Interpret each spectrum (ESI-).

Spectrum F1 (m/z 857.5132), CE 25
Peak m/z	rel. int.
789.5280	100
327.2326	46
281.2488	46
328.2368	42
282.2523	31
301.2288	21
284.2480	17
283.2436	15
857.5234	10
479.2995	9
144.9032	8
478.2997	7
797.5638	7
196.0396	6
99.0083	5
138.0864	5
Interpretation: Tentative composition C46H79ClO10P-. This ion alone may not settle the call. Observed at 8.8 min.

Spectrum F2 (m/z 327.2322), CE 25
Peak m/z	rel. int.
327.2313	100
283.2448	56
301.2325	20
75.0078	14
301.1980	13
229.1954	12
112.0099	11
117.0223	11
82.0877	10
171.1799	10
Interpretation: Composition C22H31O2-; not identified further. This scan alone may not settle the call. Observed at 10.1 min.

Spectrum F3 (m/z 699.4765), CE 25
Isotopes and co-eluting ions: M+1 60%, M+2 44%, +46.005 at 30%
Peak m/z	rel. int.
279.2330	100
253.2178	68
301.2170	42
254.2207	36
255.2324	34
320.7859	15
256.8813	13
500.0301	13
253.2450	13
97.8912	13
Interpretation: Formula candidates: C43H68ClO5- (score 0.21, explains 56%). Observed at 9.6 min.

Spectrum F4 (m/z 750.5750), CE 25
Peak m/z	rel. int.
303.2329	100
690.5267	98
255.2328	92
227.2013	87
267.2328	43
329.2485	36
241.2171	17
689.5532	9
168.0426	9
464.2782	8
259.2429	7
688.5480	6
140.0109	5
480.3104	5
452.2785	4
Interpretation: Formula candidates: C40H80NO11- (score 0.61, explains 77%). Assuming C40H80NO11-: fragments: 329.2485 C22H33O2-, 303.2329 C20H31O2-, 267.2328 C17H31O2-, 259.2429 C19H31-, 255.2328 C16H31O2-, 241.2171 C15H29O2-, 227.2013 C14H27O2-. The spectrum may be mixed. Observed at 8.4 min.

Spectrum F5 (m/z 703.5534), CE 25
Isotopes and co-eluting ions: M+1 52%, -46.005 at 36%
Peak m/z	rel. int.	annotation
657.5466	100	C42H73O5- (CH2O2 lost)
267.2326	5	C17H31O2-
657.4208	5
Interpretation: Tentative composition C43H75O7-. This scan alone may not settle the call. Observed at 9.7 min.

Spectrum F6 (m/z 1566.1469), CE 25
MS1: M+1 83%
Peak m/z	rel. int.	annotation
279.2328	100	C18H31O2-
742.5400	65
283.2644	36	C18H35O2-
303.2316	7
480.3092	6	C23H47NO7P-
766.5361	5
Interpretation: Probably PC 36:3, C44H82NO8P, as [2M-H]-. This ion alone may not settle the call. Observed at 10.4 min.

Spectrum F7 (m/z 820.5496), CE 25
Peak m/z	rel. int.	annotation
820.5504	100	precursor
303.2328	59	C20H31O2-
419.2571	44	C21H40O6P-
283.2648	42	C18H35O2-
534.3203	10	C26H49NO8P-
152.9951	9	C3H6O5P-
301.2367	7
439.2268	6	C30H31O3-
301.2003	5
78.9577	4
259.2426	4	C19H31-
397.0417	3
255.2342	3
188.0316	3
116.1265	3
187.9686	2
Interpretation: Tentative composition C46H79NO9P-. This ion alone may not settle the call. Observed at 8.7 min.

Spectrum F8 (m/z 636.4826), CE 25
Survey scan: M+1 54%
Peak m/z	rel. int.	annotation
112.9846	100	C2H2NaO4-
301.2296	7
Interpretation: Tentative composition C35H67NNaO7-. This ion alone may not settle the call. Observed at 9.3 min.

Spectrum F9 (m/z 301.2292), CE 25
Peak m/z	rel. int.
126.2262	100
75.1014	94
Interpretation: Tentative composition C17H34O2P-. Possibly formed in the source. The spectrum may be mixed. Observed at 8.7 min.

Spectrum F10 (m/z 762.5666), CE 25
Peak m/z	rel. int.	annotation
255.2328	100	C16H31O2-
702.5447	47	C39H77NO7P- (C2H4O2 lost)
327.2329	20	C22H31O2-
329.2482	17	C22H33O2-
283.2421	8	C21H31-
464.3133	7	C23H47NO6P-
303.2316	6
Interpretation: Likely formula C40H80NO7P ([M+HCOO]-, ion C41H81NO9P-). Likely class: Glycerophospholipids. Observed at 10.2 min.

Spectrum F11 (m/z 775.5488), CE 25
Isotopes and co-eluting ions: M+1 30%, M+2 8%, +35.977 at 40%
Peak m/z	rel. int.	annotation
327.2327	100	C22H31O2-
775.5478	98	precursor
328.2361	95
283.2426	45	C21H31-
284.2463	38
464.3145	34	C27H44O6-•
465.3176	33
447.3079	10
446.3044	10
715.5767	9
229.1956	7	C17H25-
140.0110	6
196.0372	5
230.1995	5
Interpretation: Likely formula C42H81O10P ([M-H]-, ion C42H80O10P-). Likely class: Glycerophospholipids. This scan alone may not settle the call. Observed at 10.3 min.

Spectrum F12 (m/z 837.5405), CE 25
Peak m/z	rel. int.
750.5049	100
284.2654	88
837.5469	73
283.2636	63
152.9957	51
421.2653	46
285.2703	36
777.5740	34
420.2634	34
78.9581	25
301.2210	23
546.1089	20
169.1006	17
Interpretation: Tentative composition C43H80O13P-. The selected precursor is its M+2 isotope peak. Observed at 8.7 min.

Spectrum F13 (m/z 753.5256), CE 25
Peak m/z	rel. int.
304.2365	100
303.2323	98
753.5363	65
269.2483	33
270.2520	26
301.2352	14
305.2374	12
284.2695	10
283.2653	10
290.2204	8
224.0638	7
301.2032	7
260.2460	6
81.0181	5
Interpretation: Tentative composition C42H75NO8P-. The selected precursor is its M+1 isotope peak. Observed at 9.8 min.

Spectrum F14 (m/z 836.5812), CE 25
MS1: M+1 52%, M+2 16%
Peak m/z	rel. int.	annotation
776.5603	100	C45H79NO7P- (C2H4O2 lost)
327.2328	89	C22H31O2-
466.3304	25	C23H49NO6P-
283.2369	25
749.5092	19
419.2571	11	C21H40O6P-
152.9951	10	C3H6O5P-
283.2686	8
448.3202	7	C23H47NO5P-
284.2686	7
229.1963	5	C17H25-
420.2614	5
437.2677	4	C21H42O7P-
78.9578	4
Interpretation: Tentatively the lipid PC O-38:6 (C46H82NO7P, [M+HCOO]-). Observed at 9.0 min.

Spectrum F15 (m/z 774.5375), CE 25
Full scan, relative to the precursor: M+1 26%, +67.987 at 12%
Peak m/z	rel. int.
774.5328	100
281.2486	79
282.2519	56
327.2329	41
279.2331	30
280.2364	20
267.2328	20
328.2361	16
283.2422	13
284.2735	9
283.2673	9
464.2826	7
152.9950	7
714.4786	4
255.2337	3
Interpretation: Tentative composition C42H78O10P-. Observed at 8.4 min.

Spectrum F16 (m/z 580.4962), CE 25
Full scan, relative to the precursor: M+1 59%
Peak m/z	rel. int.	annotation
534.4891	100	C34H64NO3- (CH2O2 lost)
301.2164	31	C20H29O2-
283.4654	13
494.2294	12
87.6602	12
232.6899	11
295.4512	11
138.7920	10
Interpretation: Tentative composition C35H66NO5-. This scan alone may not settle the call. Observed at 9.0 min.

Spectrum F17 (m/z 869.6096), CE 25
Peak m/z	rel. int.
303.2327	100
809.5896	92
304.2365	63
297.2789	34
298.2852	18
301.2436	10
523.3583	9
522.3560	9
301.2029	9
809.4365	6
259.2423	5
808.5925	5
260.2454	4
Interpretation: Tentative composition C48H87NO10P-. The selected precursor is its M+1 isotope peak. Observed at 10.2 min.

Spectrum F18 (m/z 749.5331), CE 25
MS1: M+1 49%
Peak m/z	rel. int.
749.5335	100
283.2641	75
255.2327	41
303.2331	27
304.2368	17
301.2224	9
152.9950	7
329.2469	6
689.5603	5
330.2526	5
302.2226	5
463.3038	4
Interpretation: Probably PE O-38:6, C43H76NO7P, as [M-H]-. The selected precursor is its M+1 isotope peak. Observed at 9.9 min.

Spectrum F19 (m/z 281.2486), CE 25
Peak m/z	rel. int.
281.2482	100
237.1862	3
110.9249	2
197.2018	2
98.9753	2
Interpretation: Composition C18H33O2-; not identified further. Possibly formed in the source. Observed at 9.1 min.

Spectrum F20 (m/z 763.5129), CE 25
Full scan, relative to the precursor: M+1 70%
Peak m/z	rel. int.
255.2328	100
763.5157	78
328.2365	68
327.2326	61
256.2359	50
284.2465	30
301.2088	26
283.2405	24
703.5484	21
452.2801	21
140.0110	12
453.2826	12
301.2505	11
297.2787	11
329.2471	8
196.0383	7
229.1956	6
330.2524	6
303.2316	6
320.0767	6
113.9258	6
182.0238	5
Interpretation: Probably PE 38:6, C43H74NO8P, as [M-H]-. The selected precursor is its M+1 isotope peak. Observed at 10.4 min.

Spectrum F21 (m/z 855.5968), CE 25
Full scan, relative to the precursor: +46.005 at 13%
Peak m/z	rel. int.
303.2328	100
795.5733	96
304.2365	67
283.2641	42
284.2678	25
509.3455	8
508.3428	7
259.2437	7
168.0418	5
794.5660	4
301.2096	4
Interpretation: Composition C47H85NO10P-; not identified further. The selected precursor is its M+1 isotope peak. Observed at 10.3 min.

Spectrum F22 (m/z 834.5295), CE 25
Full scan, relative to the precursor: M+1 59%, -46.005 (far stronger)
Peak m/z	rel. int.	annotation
283.2677	100
327.2328	98	C22H31O2-
419.2570	75	C21H40O6P-
774.5448	74
747.4977	72	C43H72O8P- (C3H5NO2 lost)
152.9950	44	C3H6O5P-
437.2675	31	C21H42O7P-
464.3148	20	C23H47NO6P-
834.5309	18	precursor
78.9579	16
463.2256	9	C25H36O6P-
446.3046	6	C23H45NO5P-
229.1961	5	C17H25-
Interpretation: Composition C46H77NO10P-; not identified further. Likely class: Glycerophospholipids. Observed at 8.8 min.

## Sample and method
Instrument: Thermo Q Exactive Plus Orbitrap
Sample metadata: method: negative mode, reversed phase C18; run type: pooled QC; chromatography: Reversed phase; ACQUITY UPLC CSH C18 (100 x 2.1mm,1.7um); material: Liver
Title: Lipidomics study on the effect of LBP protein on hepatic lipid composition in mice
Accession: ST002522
